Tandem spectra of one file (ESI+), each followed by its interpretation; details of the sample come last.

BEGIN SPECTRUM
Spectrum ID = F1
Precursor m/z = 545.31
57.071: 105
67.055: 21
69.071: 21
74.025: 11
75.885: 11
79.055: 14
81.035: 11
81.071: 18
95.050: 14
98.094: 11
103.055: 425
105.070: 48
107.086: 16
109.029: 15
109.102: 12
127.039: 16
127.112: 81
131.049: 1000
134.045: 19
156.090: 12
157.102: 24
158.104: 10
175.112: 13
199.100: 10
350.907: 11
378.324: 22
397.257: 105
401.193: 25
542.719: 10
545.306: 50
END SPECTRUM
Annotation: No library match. No formula scored well. Low-mass fragments fit 127.112 C8H15O+, 103.055 C8H7+. RT = 5.2 min

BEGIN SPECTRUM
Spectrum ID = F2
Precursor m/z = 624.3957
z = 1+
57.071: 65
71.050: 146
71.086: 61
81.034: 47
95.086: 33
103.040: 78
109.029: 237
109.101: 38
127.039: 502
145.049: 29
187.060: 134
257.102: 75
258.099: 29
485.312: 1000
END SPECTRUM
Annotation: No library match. No formula scored well. Low-mass fragments fit 127.039 C6H7O3+, 109.029 C6H5O2+, 103.040 C4H7O3+. RT = 5.2 min

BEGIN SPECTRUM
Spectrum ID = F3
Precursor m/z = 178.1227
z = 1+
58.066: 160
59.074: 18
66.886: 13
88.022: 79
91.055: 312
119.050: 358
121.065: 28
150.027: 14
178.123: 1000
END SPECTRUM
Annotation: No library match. No formula scored well. Low-mass fragments fit 121.065 C8H9O+, 91.055 C7H7+. RT = 5.2 min

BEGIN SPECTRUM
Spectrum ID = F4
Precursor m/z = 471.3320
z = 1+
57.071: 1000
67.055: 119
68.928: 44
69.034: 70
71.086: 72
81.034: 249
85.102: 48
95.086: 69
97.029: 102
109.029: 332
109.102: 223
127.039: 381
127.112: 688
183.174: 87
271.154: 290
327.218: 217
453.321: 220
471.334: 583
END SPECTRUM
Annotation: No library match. No formula scored well. Low-mass fragments fit 127.112 C8H15O+, 127.039 C6H7O3+, 109.102 C8H13+, 109.029 C6H5O2+, 97.029 C5H5O2+, 95.086 C7H11+, 81.034 C5H5O+. RT = 5.2 min

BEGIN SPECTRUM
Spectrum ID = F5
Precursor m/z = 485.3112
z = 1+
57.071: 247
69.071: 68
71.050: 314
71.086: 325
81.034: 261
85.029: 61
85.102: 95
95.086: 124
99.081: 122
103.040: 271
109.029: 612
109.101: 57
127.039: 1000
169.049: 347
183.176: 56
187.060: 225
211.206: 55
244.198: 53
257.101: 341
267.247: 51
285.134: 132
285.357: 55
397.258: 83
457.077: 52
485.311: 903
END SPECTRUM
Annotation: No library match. No formula scored well. Low-mass fragments fit 127.039 C6H7O3+, 109.101 C8H13+, 109.029 C6H5O2+, 103.040 C4H7O3+, 99.081 C6H11O+, 81.034 C5H5O+. RT = 5.2 min

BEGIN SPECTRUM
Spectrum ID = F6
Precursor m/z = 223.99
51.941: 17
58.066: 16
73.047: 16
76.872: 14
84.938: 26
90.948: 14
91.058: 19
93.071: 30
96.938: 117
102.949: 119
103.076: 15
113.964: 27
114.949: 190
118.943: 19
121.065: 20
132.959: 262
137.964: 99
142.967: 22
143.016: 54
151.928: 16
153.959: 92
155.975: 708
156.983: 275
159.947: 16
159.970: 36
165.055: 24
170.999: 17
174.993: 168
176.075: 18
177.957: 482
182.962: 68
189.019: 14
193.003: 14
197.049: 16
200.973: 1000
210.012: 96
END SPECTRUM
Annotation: Likely inorganic or metal-containing ion. RT = 5.3 min

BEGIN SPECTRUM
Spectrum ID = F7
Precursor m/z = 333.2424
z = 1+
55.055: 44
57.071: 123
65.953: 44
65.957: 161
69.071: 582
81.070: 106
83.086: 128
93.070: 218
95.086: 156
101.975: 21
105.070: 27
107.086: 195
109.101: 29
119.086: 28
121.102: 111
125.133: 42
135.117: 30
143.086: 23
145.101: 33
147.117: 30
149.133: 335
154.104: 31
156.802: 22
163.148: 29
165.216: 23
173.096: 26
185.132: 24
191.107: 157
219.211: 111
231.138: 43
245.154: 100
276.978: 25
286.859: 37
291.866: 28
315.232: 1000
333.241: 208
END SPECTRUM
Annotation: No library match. No formula scored well. Low-mass fragments fit 149.133 C11H17+, 121.102 C9H13+, 107.086 C8H11+, 95.086 C7H11+, 93.070 C7H9+, 83.086 C6H11+, 81.070 C6H9+. RT = 5.3 min

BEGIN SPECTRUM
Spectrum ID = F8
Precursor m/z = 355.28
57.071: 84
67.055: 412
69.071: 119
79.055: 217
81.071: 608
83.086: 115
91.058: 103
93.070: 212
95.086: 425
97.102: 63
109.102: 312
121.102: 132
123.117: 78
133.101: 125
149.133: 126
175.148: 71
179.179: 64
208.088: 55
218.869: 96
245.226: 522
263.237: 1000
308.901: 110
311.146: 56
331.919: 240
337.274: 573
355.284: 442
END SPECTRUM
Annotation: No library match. No formula scored well. Low-mass fragments fit 149.133 C11H17+, 133.101 C10H13+, 123.117 C9H15+, 121.102 C9H13+, 109.102 C8H13+, 97.102 C7H13+, 95.086 C7H11+, 93.070 C7H9+. RT = 5.3 min

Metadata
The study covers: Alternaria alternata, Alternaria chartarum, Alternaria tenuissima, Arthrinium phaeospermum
Acquired on: Q Exactive Plus
Preparation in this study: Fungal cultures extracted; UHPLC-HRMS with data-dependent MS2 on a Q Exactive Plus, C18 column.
Method: UHPLC-HRMS ddMS2 C18 Q Exactive Plus
Project: environmental fungi dataset 01
Repository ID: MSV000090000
